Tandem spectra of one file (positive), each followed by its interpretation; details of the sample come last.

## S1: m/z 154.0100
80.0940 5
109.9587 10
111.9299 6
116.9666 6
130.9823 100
Reads as inorganic or metal-containing ion. Confidence 0.80. Observed at 0.4 min.

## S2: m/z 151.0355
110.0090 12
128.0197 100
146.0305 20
Likely magnesium adduct ion: MgC5H7N2O2+. Confidence 0.56. Observed at 0.7 min.

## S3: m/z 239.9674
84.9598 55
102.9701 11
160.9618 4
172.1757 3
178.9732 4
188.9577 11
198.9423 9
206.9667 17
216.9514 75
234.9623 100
Reads as inorganic or metal-containing ion. Confidence 0.80. Observed at 0.7 min.

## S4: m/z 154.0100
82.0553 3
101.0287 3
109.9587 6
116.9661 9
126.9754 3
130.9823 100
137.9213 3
Reads as inorganic or metal-containing ion. Confidence 0.80. Observed at 1.1 min.

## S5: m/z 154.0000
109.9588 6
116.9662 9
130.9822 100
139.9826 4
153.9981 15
Reads as inorganic or metal-containing ion. Confidence 0.80. Observed at 1.3 min.

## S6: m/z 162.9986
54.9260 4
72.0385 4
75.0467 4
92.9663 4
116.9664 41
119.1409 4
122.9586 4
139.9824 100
Reads as inorganic or metal-containing ion. Confidence 0.65. Observed at 1.4 min.

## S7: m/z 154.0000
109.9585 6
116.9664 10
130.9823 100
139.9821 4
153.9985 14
Reads as inorganic or metal-containing ion. Confidence 0.80. Observed at 1.8 min.

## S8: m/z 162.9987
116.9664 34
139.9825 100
Reads as inorganic or metal-containing ion. Confidence 0.65. Observed at 1.9 min.

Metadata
Listed for the study as a whole: Synechococcus, environmental samples
MS platform: LTQ Orbitrap Elite
Preparation in this study: Solid-phase extraction (PPL) of dissolved organic matter; LC-MS/MS on LTQ Orbitrap Elite in positive mode.
Method: LTQ Orbitrap Elite, positive mode, MS2
Material: algal extract
Dataset: DOM Interlab-LC-MS 2021 Lab 04
